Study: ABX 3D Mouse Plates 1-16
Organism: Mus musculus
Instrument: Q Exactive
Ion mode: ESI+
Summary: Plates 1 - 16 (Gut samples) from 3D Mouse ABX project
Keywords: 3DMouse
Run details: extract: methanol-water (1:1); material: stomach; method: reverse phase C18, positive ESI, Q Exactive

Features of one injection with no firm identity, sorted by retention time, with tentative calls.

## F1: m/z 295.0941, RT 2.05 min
70.0656	14
70.8776	3
72.0814	5
86.0968	20
108.0557	8 [C5H6N3+]
120.0445	79 [C7H6NO+]
129.9615	4
136.0759	93
176.0569	99 [C7H6N5O+]
198.0753	4
231.1178	3
295.0939	100 [C14H11N6O2+ precursor]
-> Composition C14H11N6O2+; not identified further. (p = 0.97).
Chance of each structure for C14H12N6O3 [M+H-H2O]+: Pteroic acid, Nc1nc(O)c2nc(CNc3ccc(C(=O)O)cc3)cnc2n1 (30%) | something else (70%)

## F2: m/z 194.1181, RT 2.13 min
58.0657	19 [C3H8N+]
95.0491	2
107.0490	2
110.0602	7 [C6H8NO+ (C5H8O lost)]
133.1012	2
135.0441	75 [C8H7O2+ (C3H9N lost)]
145.0293	2
170.9143	20
177.0556	2
188.9249	55
194.1178	100 [C11H16NO2+ precursor]
-> [M]+ of C11H16NO2; a weak lead is (4-carboxyphenyl)methyl-trimethylazanium, C[N+](C)(C)Cc1ccc(C(=O)O)cc1 or something close to it. Class: Benzene and substituted derivatives. (p = 0.51).
Chance of each structure for C11H16NO2 [M]+: (4-carboxyphenyl)methyl-trimethylazanium, C[N+](C)(C)Cc1ccc(C(=O)O)cc1 (43%) | (3-carboxyphenyl)methyl-trimethylazanium, C[N+](C)(C)Cc1cccc(C(=O)O)c1 (3%) | something else (54%)

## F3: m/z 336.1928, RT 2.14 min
69.0704	6 [C5H9+]
70.0658	5 [C4H8N+]
72.0813	3
84.0810	7 [C5H10N+]
86.0966	100 [C5H12N+]
110.0709	4 [C5H8N3+]
120.0809	81 [C8H10N+]
146.0602	3
188.0703	2
189.0744	6
223.1079	25 [C11H15N2O3+]
233.1650	32 [C14H21N2O+]
261.1609	8 [C15H21N2O2+ (C2H5NO2 lost)]
-> [M+H]+ of C17H25N3O4; a weak lead is Leu-Phe-Gly, CC(C)CC(N)C(=O)NC(Cc1ccccc1)C(=O)NCC(=O)O or something close to it. Class: Polypeptides. (p = 0.52).
Chance of each structure for C17H25N3O4 [M+H]+: Leu-Phe-Gly, CC(C)CC(N)C(=O)NC(Cc1ccccc1)C(=O)NCC(=O)O (38%) | Ile-Phe-Gly, CCC(C)C(N)C(=O)NC(Cc1ccccc1)C(=O)NCC(=O)O (7%) | something else (55%)

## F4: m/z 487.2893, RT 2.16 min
72.0812	22 [C4H10N+]
83.0606	20 [C4H7N2+]
84.0445	48 [C4H6NO+]
86.0967	100 [C5H12N+]
101.0710	25 [C4H9N2O+]
118.0865	5 [C5H12NO2+]
128.0821	32 [C5H10N3O+]
129.0661	39 [C5H9N2O2+]
146.0925	21 [C5H12N3O2+]
195.0770	5 [C9H11N2O3+]
211.1188	27
212.1036	14 [C9H14N3O3+]
223.0725	8
231.1707	26 [C11H23N2O3+]
239.1145	50 [C10H15N4O3+]
240.0981	42 [C10H14N3O4+]
257.1246	23 [C10H17N4O4+]
325.1871	9 [C15H25N4O4+]
352.1986	10 [C16H26N5O4+]
353.1839	13
370.2111	5
469.2799	22 [C21H37N6O6+ (H2O lost)]
-> Likely formula C21H38N6O7 ([M+H]+, ion C21H39N6O7+). Class: Polypeptides. (p = 0.89).
Chance of each structure for C21H38N6O7 [M+H]+: CC(C)CC(NC(=O)C(CCC(N)=O)NC(=O)C(N)CCC(N)=O)C(=O)NC(C(=O)O)C(C)C (in silico) (12%) | something else (88%)

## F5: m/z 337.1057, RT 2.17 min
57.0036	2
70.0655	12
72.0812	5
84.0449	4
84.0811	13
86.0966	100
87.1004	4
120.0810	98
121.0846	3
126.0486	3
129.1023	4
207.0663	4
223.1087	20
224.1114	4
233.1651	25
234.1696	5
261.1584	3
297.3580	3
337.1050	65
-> By mass alone: 120.0810 C8H10N+, 86.0966 C5H12N+, 84.0811 C5H10N+, 70.0655 C4H8N+. Formula candidates: C12H21N2O7S+ (67% of fragment height).

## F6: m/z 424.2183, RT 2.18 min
70.0656	17 [C4H8N+]
72.0811	7 [C4H10N+]
74.9980	1
84.0445	3 [C4H6NO+]
84.0810	8 [C5H10N+]
86.0966	17 [C5H12N+]
110.0715	3 [C5H8N3+]
120.0809	2 [C8H10N+]
123.0532	7 [C4H8N2NaO+]
129.1020	7 [C6H13N2O+]
136.0760	3 [C8H10NO+]
179.0428	2 [C6H8N2NaO3+]
213.1235	2 [C10H17N2O3+]
251.1111	9 [C9H16N4NaO3+]
262.0808	4 [C10H13N3NaO4+]
279.1051	3
351.9237	2
424.2175	100 [C17H31N5NaO6+ precursor]
-> Tentative composition C17H31N5NaO6+. This ion alone may not settle the call. (p = 0.73)

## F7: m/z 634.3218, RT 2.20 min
70.0655	77 [C4H8N+]
72.0812	50 [C4H10N+]
84.0449	4
86.0966	5 [C5H12N+]
115.0868	5 [C5H11N2O+]
127.0867	4
141.1024	62 [C7H13N2O+]
169.0975	100 [C8H13N2O2+]
182.0816	26 [C9H12NO3+]
186.1236	6 [C8H16N3O2+]
197.0920	6 [C9H13N2O3+]
212.1034	9 [C9H14N3O3+]
214.1190	50 [C9H16N3O3+]
240.1343	61 [C11H18N3O3+]
253.1184	7 [C12H17N2O4+]
311.1709	4
354.1772	5
365.1813	5
382.2081	9
421.2078	51 [C20H29N4O6+]
436.2208	17 [C20H30N5O6+]
453.2469	5
-> Likely formula C29H43N7O9 ([M+H]+, ion C29H44N7O9+). Class: Polypeptides. (p = 0.89).
Chance of each structure for C29H43N7O9 [M+H]+: CC(NC(=O)C(C)NC(=O)C1CCCN1C(=O)C(CC(N)=O)NC(=O)C(N)C(C)C)C(=O)NC(Cc1ccc(O)cc1)C(=O)O (in silico) (17%) | something else (83%)

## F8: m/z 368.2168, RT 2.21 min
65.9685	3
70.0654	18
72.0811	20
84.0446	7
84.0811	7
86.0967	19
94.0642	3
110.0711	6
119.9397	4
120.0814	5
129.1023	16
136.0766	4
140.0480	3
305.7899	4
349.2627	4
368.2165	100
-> By mass alone: 136.0766 C8H10NO+, 120.0814 C8H10N+, 110.0711 C5H8N3+, 86.0967 C5H12N+, 84.0811 C5H10N+, 84.0446 C4H6NO+, 72.0811 C4H10N+, 70.0654 C4H8N+.
